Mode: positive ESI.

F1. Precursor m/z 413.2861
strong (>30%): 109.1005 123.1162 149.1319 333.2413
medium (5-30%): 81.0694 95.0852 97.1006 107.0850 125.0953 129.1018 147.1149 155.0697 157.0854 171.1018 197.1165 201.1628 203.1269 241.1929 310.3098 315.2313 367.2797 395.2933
Precursor loses CH2O2 to 367.2797. Small ions: 157.0854 C8H13O3+, 155.0697 C8H11O3+, 149.1319 C11H17+, 129.1018 C6H13N2O+, 125.0953 C8H13O+, 123.1162 C9H15+, 109.1005 C8H13+, 107.0850 C8H11+, 97.1006 C7H13+, 95.0852 C7H11+, 81.0694 C6H9+. Candidate ion formulas, none certain: C21H42NaO6+ (83% of fragment height). RT = 10.5 min

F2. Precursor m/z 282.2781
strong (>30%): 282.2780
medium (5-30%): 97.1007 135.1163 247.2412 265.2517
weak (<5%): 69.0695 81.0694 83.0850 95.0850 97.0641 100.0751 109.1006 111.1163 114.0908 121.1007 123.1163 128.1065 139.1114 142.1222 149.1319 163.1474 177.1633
Tentatively the lipid FA 18:1 amide (C18H35NO, [M+H]+). (p = 0.53). RT = 10.6 min.
Fragment ions: 282.2780 = C18H36NO+ precursor; 265.2517 = C18H33O+ (loss of NH3); 247.2412 = C18H31+ (loss of H2O + NH3); 149.1319 = C11H17+; 142.1222 = C8H16NO+; 139.1114 = C9H15O+; 135.1163 = C10H15+; 128.1065 = C7H14NO+; 123.1163 = C9H15+; 121.1007 = C9H13+; 114.0908 = C6H12NO+; 111.1163 = C8H15+; 109.1006 = C8H13+; 100.0751 = C5H10NO+; 97.1007 = C7H13+; 97.0641 = C6H9O+; 95.0850 = C7H11+; 83.0850 = C6H11+; 81.0694 = C6H9+; 69.0695 = C5H9+

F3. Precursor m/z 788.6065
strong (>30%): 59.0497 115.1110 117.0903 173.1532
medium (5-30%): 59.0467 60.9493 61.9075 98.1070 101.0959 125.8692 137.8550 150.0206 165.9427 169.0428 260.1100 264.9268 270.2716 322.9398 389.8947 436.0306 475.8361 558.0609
Ion C40H86NO13+, likely [M+NH4]+ of C40H82O13; structure open. This scan alone may not settle the call. (p = 0.82). RT = 10.7 min.
Candidates for C40H82O13 [M+NH4]+, with the chance of each: CCCCOCC(C)OCC(C)OCC(C)OCC(C)OCC(C)OCC(C)OCC(C)OCC(C)OCC(C)OCC(C)OCC(C)OCC(C)O (0.33); CCCCOC(C)COC(C)COC(C)COC(C)COC(C)COC(C)COC(C)COC(C)COC(C)COC(C)COC(C)COC(C)CO (0.21); other (0.46)
Fragment ions: 173.1532 = C10H21O2+; 117.0903 = C6H13O2+; 115.1110 = C7H15O+; 101.0959 = C6H13O+; 59.0497 = C3H7O+

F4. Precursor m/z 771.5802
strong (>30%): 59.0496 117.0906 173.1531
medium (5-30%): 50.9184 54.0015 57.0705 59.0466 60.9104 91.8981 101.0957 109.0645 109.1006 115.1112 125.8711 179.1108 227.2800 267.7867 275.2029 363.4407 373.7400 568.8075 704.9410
Best ion formula, uncertain: C40H83O13+. This ion alone may not settle the call. (p = 0.85). RT = 10.7 min.
Fragment ions: 173.1531 = C10H21O2+; 117.0906 = C6H13O2+; 115.1112 = C7H15O+; 109.1006 = C8H13+; 109.0645 = C7H9O+; 101.0957 = C6H13O+; 59.0496 = C3H7O+; 57.0705 = C4H9+

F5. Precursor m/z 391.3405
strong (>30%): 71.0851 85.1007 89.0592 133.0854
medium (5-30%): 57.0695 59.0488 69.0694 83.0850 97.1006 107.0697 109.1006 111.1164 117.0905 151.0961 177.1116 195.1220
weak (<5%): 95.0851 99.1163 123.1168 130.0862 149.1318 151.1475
Tentatively 2-[2-[2-(2-tetradecoxyethoxy)ethoxy]ethoxy]ethanol, CCCCCCCCCCCCCCOCCOCCOCCOCCO or a related isomer (C22H46O5, [M+H]+). Likely class: Organooxygen compounds. (p = 0.63). RT = 10.7 min.
Candidates for C22H46O5 [M+H]+, with the chance of each: 2-[2-[2-(2-tetradecoxyethoxy)ethoxy]ethoxy]ethanol, CCCCCCCCCCCCCCOCCOCCOCCOCCO (0.63); other (0.37)
Fragment ions: 195.1220 = C8H19O5+; 151.0961 = C6H15O4+; 123.1168 = C9H15+; 117.0905 = C6H13O2+; 111.1164 = C8H15+; 109.1006 = C8H13+; 107.0697 = C4H11O3+; 99.1163 = C7H15+; 97.1006 = C7H13+; 85.1007 = C6H13+; 83.0850 = C6H11+; 71.0851 = C5H11+; 69.0694 = C5H9+; 59.0488 = C3H7O+; 57.0695 = C4H9+

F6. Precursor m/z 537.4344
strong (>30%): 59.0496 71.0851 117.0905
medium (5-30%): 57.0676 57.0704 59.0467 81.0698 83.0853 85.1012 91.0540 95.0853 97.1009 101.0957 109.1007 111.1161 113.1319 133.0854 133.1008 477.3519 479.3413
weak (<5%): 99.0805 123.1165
Ion C29H61O8+, likely [M+H]+ of C29H60O8; structure open. Likely class: Organooxygen compounds. (p = 0.81). RT = 10.8 min.
Candidates for C29H60O8 [M+H]+, with the chance of each: CCCCCCCCOCC(C)OCC(C)OCC(C)OCC(C)OCC(C)OCC(C)OCC(C)O (in silico) (0.14); other (0.86)
Fragment ions: 133.1008 = C10H13+; 123.1165 = C9H15+; 117.0905 = C6H13O2+; 113.1319 = C8H17+; 111.1161 = C8H15+; 109.1007 = C8H13+; 101.0957 = C6H13O+; 99.0805 = C6H11O+; 97.1009 = C7H13+; 95.0853 = C7H11+; 91.0540 = C7H7+; 85.1012 = C6H13+; 83.0853 = C6H11+; 81.0698 = C6H9+; 71.0851 = C5H11+; 59.0496 = C3H7O+; 57.0704 = C4H9+

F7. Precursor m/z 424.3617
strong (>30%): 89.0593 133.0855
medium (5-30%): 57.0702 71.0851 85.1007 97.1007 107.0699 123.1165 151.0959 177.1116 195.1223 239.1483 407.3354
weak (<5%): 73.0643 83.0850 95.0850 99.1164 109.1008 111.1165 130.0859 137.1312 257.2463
[M+NH4]+ of C22H46O6; probably Laureth-5, CCCCCCCCCCCCOCCOCCOCCOCCOCCO or a near isomer. Likely class: Organooxygen compounds. (p = 0.80). RT = 10.8 min.
Candidates for C22H46O6 [M+NH4]+, with the chance of each: Laureth-5, CCCCCCCCCCCCOCCOCCOCCOCCOCCO (0.80); other (0.20)
Fragment ions: 407.3354 = C22H47O6+ (loss of NH3); 239.1483 = C10H23O6+; 195.1223 = C8H19O5+; 151.0959 = C6H15O4+; 123.1165 = C9H15+; 111.1165 = C8H15+; 109.1008 = C8H13+; 107.0699 = C4H11O3+; 97.1007 = C7H13+; 85.1007 = C6H13+; 71.0851 = C5H11+; 57.0702 = C4H9+

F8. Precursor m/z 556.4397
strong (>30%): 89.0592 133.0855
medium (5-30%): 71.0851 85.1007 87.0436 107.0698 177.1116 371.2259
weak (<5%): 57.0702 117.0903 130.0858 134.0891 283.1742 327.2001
Tentatively Octaethylene glycol monododecyl ether, CCCCCCCCCCCCOCCOCCOCCOCCOCCOCCOCCOCCO or a related isomer (C28H58O9, [M+NH4]+). (p = 0.57). RT = 10.8 min.
Candidates for C28H58O9 [M+NH4]+, with the chance of each: Octaethylene glycol monododecyl ether, CCCCCCCCCCCCOCCOCCOCCOCCOCCOCCOCCOCCO (0.57); other (0.43)
Fragment ions: 371.2259 = C16H35O9+; 177.1116 = C8H17O4+; 133.0855 = C6H13O3+; 107.0698 = C4H11O3+; 89.0592 = C4H9O2+; 87.0436 = C4H7O2+; 85.1007 = C6H13+; 71.0851 = C5H11+; 57.0702 = C4H9+

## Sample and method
Source given for the study: environmental samples
MS platform: LTQ Orbitrap Elite
Sample: material: sea spray aerosol on filter
Data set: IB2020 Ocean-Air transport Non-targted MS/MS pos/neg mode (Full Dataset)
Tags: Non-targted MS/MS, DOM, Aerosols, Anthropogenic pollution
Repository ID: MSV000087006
